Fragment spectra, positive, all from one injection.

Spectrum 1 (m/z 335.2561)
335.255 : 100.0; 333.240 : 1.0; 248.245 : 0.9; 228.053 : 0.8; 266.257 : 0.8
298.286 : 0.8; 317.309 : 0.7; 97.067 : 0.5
The ion is C19H36NaO3+. This ion alone may not settle the call. tR 9.8 min.

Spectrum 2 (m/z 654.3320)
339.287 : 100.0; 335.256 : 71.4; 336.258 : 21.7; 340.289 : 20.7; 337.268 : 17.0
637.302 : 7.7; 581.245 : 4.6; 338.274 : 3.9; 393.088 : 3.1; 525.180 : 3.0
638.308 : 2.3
Best ion formula, uncertain: C33H54NO8P2+. This ion alone may not settle the call. (p = 0.75). tR 9.8 min.
Peak formulas, by exact mass: 637.302 = C33H51O8P2+ loss of NH3; 339.287 = C21H39O3+; 335.256 = C21H35O3+

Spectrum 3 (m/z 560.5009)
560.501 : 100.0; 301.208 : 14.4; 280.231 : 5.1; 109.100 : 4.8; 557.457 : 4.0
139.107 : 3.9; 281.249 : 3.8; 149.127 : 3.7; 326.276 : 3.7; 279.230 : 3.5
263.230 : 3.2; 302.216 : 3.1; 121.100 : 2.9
The ion is C34H67NNaO3+. This ion alone may not settle the call. tR 10.0 min.

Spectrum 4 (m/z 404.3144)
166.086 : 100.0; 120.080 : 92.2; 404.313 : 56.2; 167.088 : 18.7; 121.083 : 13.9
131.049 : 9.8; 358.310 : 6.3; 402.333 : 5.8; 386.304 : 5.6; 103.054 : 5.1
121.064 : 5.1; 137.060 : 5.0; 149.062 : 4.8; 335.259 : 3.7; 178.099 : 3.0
Likely Phe-C16:0, CCCCCCCCCCCCCCCC(=O)NC(Cc1ccccc1)C(=O)O or a close isomer (C25H41NO3, [M+H]+). (p = 0.88). tR 9.9 min.
Chance of each structure for C25H41NO3 [M+H]+: Phe-C16:0, CCCCCCCCCCCCCCCC(=O)NC(Cc1ccccc1)C(=O)O: 0.88; other: 0.12
Peak formulas, by exact mass: 404.313 = C25H42NO3+ (precursor); 386.304 = C25H40NO2+ loss of H2O; 358.310 = C24H40NO+ loss of CH2O2; 166.086 = C9H12NO2+; 131.049 = C9H7O+; 121.064 = C8H9O+; 120.080 = C8H10N+; 103.054 = C8H7+

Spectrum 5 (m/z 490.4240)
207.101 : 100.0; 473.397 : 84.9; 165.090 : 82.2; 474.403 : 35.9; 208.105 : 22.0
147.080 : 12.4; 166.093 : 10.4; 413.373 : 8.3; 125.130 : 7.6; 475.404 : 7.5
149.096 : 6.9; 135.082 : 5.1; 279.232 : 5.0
Likely alpha-TOCHOPHERYL ACETATE, CC(=O)Oc1c(C)c(C)c2c(c1C)CCC(C)(CCCC(C)CCCC(C)CCCC(C)C)O2 or a close isomer (C31H52O3, [M+NH4]+). Likely class: Prenol lipids. (p = 0.79). tR 9.9 min.
Chance of each structure for C31H52O3 [M+NH4]+: alpha-TOCHOPHERYL ACETATE, CC(=O)Oc1c(C)c(C)c2c(c1C)CCC(C)(CCCC(C)CCCC(C)CCCC(C)C)O2: 0.79; other: 0.21
Peak formulas, by exact mass: 473.397 = C31H53O3+ loss of NH3; 279.232 = C18H31O2+; 207.101 = C12H15O3+; 165.090 = C10H13O2+; 149.096 = C10H13O+; 147.080 = C10H11O+

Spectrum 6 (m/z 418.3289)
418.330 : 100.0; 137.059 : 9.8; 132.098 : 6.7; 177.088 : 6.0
The ion is C26H44NO3+. A better scan would help confirm this. tR 10.0 min.

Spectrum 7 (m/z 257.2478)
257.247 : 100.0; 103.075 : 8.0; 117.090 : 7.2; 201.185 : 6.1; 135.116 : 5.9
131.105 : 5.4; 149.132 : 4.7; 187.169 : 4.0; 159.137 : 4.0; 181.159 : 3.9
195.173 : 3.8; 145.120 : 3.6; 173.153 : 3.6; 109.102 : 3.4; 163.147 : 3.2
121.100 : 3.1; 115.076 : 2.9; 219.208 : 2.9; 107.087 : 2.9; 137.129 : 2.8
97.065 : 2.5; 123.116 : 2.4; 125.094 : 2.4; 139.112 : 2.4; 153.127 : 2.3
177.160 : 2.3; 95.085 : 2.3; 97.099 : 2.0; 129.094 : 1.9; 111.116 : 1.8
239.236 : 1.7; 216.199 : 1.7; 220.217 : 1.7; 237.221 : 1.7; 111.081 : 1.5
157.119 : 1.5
Likely formula C16H32O2 ([M+H]+, ion C16H33O2+). tR 10.0 min.

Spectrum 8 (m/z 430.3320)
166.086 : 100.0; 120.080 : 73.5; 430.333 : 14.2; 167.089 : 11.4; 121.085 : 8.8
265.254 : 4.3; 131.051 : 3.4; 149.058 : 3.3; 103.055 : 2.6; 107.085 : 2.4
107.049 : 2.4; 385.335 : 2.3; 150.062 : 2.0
A weak lead: FA 18:1 amide of phenylalanine, C27H43NO3, [M+H]+. (p = 0.52). tR 10.0 min.
Peak formulas, by exact mass: 430.333 = C27H44NO3+ (precursor); 166.086 = C9H12NO2+; 120.080 = C8H10N+

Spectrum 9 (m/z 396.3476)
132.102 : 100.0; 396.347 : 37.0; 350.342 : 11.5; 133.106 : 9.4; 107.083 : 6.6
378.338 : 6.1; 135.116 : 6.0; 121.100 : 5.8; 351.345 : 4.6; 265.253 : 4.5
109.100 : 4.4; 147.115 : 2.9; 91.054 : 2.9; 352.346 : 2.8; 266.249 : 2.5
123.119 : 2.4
A weak lead: FA 18:1 amide of leucine, C24H45NO3, [M+H]+. (p = 0.65). tR 10.1 min.
Peak formulas, by exact mass: 396.347 = C24H46NO3+ (precursor); 350.342 = C23H44NO+ loss of CH2O2; 265.253 = C18H33O+; 135.116 = C10H15+; 132.102 = C6H14NO2+; 121.100 = C9H13+

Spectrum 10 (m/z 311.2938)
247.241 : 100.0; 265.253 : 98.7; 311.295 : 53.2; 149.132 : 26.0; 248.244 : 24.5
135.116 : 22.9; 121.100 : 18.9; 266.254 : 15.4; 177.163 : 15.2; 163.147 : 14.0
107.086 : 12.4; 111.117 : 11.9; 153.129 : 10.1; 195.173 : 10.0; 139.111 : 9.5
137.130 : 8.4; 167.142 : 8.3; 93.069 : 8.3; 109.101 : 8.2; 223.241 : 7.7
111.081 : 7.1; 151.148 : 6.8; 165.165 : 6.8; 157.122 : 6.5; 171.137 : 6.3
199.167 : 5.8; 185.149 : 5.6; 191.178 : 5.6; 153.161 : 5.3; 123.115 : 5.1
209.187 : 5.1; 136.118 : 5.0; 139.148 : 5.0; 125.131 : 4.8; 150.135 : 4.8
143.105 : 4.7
A weak lead: FA 18:1 ethyl ester, C20H38O2, [M+H]+. (p = 0.57). tR 10.0 min.
Peak formulas, by exact mass: 311.295 = C20H39O2+ (precursor); 265.253 = C18H33O+ loss of C2H6O; 247.241 = C18H31+ loss of C2H8O2; 223.241 = C16H31+ loss of C4H8O2; 195.173 = C13H23O+; 171.137 = C10H19O2+; 167.142 = C11H19O+; 163.147 = C12H19+; 157.122 = C9H17O2+; 151.148 = C11H19+; 149.132 = C11H17+; 143.105 = C8H15O2+; 139.148 = C10H19+; 139.111 = C9H15O+; 135.116 = C10H15+; 125.131 = C9H17+; 121.100 = C9H13+; 111.117 = C8H15+; 109.101 = C8H13+; 107.086 = C8H11+; 93.069 = C7H9+

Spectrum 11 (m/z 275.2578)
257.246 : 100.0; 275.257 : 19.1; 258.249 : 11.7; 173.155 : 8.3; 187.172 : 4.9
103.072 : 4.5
Likely formula C16H34O3 ([M+H]+, ion C16H35O3+). (p = 0.76). tR 10.0 min.
Peak formulas, by exact mass: 275.257 = C16H35O3+ (precursor); 257.246 = C16H33O2+ loss of H2O

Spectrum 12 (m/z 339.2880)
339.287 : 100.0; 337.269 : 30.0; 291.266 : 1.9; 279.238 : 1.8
Best ion formula, uncertain: C21H39O3+. A better scan would help confirm this. tR 9.8 min.

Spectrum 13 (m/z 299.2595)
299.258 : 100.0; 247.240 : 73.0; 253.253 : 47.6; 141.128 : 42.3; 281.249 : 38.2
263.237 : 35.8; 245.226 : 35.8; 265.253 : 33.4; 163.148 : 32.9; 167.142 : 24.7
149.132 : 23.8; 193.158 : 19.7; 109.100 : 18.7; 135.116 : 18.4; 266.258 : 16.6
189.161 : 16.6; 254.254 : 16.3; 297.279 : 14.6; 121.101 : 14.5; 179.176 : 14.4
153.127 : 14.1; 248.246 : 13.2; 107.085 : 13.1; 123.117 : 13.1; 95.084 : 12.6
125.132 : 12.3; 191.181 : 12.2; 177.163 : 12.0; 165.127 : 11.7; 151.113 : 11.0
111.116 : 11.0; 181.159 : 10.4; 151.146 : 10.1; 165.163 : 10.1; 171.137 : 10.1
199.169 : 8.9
Best ion formula, uncertain: C18H35O3+. (p = 0.84). tR 9.8 min.
Peak formulas, by exact mass: 299.258 = C18H35O3+ (precursor); 263.237 = C18H31O+ loss of 2 H2O; 253.253 = C17H33O+ loss of CH2O2; 245.226 = C18H29+ loss of 3 H2O; 199.169 = C12H23O2+; 171.137 = C10H19O2+; 167.142 = C11H19O+; 165.163 = C12H21+; 163.148 = C12H19+; 153.127 = C10H17O+; 149.132 = C11H17+; 141.128 = C9H17O+; 135.116 = C10H15+; 125.132 = C9H17+; 123.117 = C9H15+; 121.101 = C9H13+; 111.116 = C8H15+; 107.085 = C8H11+; 95.084 = C7H11+

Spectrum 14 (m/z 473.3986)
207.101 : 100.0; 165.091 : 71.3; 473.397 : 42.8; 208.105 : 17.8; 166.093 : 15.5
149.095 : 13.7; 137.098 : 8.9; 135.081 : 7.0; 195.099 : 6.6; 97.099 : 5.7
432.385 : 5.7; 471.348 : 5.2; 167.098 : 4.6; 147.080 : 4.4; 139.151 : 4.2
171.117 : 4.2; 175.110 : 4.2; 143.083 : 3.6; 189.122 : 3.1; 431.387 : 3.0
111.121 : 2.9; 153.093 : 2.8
Best ion formula, uncertain: C31H53O3+. This ion alone may not settle the call. (p = 0.74). tR 10.0 min.
Peak formulas, by exact mass: 473.397 = C31H53O3+ (precursor); 207.101 = C12H15O3+; 171.117 = C13H15+; 165.091 = C10H13O2+; 149.095 = C10H13O+; 147.080 = C10H11O+; 135.081 = C9H11O+

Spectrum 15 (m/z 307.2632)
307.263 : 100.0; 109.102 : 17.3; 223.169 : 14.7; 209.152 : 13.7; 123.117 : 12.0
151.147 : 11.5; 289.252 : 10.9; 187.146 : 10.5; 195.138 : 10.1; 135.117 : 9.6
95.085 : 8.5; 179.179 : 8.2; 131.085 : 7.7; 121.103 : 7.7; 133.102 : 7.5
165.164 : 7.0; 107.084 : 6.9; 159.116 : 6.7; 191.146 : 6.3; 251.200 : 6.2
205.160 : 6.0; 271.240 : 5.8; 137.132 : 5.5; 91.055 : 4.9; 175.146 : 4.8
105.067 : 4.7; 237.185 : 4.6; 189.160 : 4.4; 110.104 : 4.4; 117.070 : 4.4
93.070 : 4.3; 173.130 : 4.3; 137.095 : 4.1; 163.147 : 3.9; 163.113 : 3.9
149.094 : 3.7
Likely the lipid FA 20:3 (C20H34O2, [M+H]+). (p = 0.78). tR 9.8 min.
Peak formulas, by exact mass: 307.263 = C20H35O2+ (precursor); 289.252 = C20H33O+ loss of H2O; 271.240 = C20H31+ loss of 2 H2O; 251.200 = C16H27O2+ loss of C4H8; 237.185 = C15H25O2+ loss of C5H10; 223.169 = C14H23O2+ loss of C6H12; 209.152 = C13H21O2+ loss of C7H14; 195.138 = C12H19O2+; 179.179 = C13H23+; 165.164 = C12H21+; 163.147 = C12H19+; 159.116 = C12H15+; 151.147 = C11H19+; 137.132 = C10H17+; 135.117 = C10H15+; 133.102 = C10H13+; 131.085 = C10H11+; 123.117 = C9H15+; 117.070 = C9H9+; 109.102 = C8H13+; 107.084 = C8H11+; 95.085 = C7H11+; 93.070 = C7H9+

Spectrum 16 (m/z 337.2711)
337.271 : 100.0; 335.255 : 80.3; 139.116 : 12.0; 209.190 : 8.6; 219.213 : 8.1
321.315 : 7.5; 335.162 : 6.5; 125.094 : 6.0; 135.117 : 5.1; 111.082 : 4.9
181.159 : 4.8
Small ions: 135.117 C10H15+. Formula candidates: C19H38NaO3+ 0.09. tR 9.9 min.

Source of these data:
Source: Homo sapiens
MS platform: maXis
Study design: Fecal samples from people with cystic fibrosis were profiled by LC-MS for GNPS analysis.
Clinical group: cystic fibrosis
Material: feces
Data set: CF Fecal study
Tags: cystic fibrosis, fecal
MassIVE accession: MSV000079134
